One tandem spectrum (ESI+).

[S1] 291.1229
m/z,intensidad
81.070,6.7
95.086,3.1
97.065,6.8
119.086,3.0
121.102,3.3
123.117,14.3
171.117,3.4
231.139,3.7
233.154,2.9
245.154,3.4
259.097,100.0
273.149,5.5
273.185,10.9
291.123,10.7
Ion C16H19O5+, likely [M+H]+ of C16H18O5; structure open. (p = 0.78). It comes off at 8.8 min.
Peak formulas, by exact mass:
  81.070: C6H9+
  97.065: C6H9O+ (C10H10O4 lost)
  123.117: C9H15+ (C7H4O5 lost)
  259.097: C15H15O4+ (CH4O lost)
  291.123: C16H19O5+ precursor

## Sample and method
Source given for the study: Ocean Environmental Samples
Acquired on: Q Exactive
Method: Q Exactive LC-MS
Project: 220420 PlumesBlooms EnvMetabOrbi
Repository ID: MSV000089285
